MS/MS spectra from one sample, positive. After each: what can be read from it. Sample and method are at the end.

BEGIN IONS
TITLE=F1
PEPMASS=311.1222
119.046 18
123.044 8 C7H7O2+
136.073 38
137.074 11
157.081 10
165.052 39
167.086 10
167.112 9
175.027 13
181.081 7 C5H13N2O5+
182.081 100 C9H12NO3+
202.080 17
218.868 12
234.107 8
244.954 7
251.073 11
251.991 11
266.116 7
266.866 7
266.907 5
292.059 5
294.096 7 C14H16NO6+
295.197 9
309.102 7
309.135 7
311.124 58 C14H19N2O6+ precursor
END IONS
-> Likely Glutamyltyrosine, NC(CCC(=O)NC(Cc1ccc(O)cc1)C(=O)O)C(=O)O or a close isomer (C14H18N2O6, [M+H]+). Likely class: Carboxylic acids and derivatives. Retention 1.3 min.
Candidates for C14H18N2O6 [M+H]+, with the chance of each: Glutamyltyrosine, NC(CCC(=O)NC(Cc1ccc(O)cc1)C(=O)O)C(=O)O 43%; alpha-Glutamyl-Tyrosine, NC(CCC(=O)O)C(=O)NC(Cc1ccc(O)cc1)C(=O)O 12%; NC(CCC(=O)NC(Cc1cccc(O)c1)C(=O)O)C(=O)O (in silico) 3%; something else 42%

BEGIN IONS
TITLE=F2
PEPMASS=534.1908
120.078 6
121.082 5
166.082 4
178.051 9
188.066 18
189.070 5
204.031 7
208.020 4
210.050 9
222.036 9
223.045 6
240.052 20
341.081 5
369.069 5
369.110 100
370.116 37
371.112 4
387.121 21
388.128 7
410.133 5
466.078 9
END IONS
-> Formula candidates: C21H32N3O13+, score 0.10. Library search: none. Retention 1.0 min.

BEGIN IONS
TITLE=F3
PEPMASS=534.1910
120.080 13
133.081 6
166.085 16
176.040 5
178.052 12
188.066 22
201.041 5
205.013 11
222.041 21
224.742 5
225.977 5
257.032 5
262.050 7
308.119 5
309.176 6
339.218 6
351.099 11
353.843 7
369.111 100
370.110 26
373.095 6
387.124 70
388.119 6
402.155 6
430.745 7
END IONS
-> By mass alone: 120.080 C8H10N+. Formula candidates: C21H32N3O13+, score 0.11. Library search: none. Retention 0.9 min.

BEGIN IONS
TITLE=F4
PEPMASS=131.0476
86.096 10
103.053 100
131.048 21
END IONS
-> Neutral losses: CO to 103.053. No formula scored well. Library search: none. Retention 0.9 min.

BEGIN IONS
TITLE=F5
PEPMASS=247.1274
84.043 48 C4H6NO+
118.083 82
119.088 5
130.048 22 C5H8NO3+
131.053 7
156.100 5 C8H14NO2+
184.095 45 C9H14NO3+
185.095 5
194.127 4
201.120 8
229.120 4
229.151 4
230.102 21 C10H16NO5+
231.104 5
247.128 100 C10H19N2O5+ precursor
END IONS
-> Likely formula C10H18N2O5 ([M+H]+, ion C10H19N2O5+). This scan alone may not settle the call. Retention 0.9 min.
Candidates for C10H18N2O5 [M+H]+, with the chance of each: gamma-glutamylvaline, CC(C)C(NC(=O)CCC(N)C(=O)O)C(=O)O 27%; 2-amino-5-[[(1S)-1-carboxybutyl]amino]-5-oxopentanoic acid, CCCC(NC(=O)CCC(N)C(=O)O)C(=O)O 8%; H-glu-val-oh, CC(C)C(NC(=O)C(N)CCC(=O)O)C(=O)O 3%; something else 62%

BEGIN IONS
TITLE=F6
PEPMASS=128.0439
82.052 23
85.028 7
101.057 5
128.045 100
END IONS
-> Ion formula probably C4H6N3O2+. May be an in-source fragment. Retention 1.3 min.

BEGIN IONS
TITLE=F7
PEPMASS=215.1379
116.069 100 C5H10NO2+
131.927 6
137.018 6
150.079 9
182.095 6
183.093 5
193.000 5
196.129 7
203.941 7
207.013 5
215.137 76 C10H19N2O3+ precursor
END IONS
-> Likely formula C10H18N2O3 ([M+H]+, ion C10H19N2O3+). Likely class: Carboxylic acids and derivatives. This scan alone may not settle the call. Retention 1.1 min.

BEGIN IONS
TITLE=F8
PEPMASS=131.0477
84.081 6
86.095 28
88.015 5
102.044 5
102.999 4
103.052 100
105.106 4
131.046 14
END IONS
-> Neutral losses: CO to 103.052. No formula scored well. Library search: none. Retention 0.9 min.

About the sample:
Species: Homo sapiens
Mass spectrometer: maXis impact HD
Preparation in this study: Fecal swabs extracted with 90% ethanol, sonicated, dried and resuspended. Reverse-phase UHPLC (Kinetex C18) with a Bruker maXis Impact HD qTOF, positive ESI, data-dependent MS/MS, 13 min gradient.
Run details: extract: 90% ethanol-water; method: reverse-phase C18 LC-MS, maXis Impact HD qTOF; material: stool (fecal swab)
Title: American Gut Phase 1 - Metabolomics
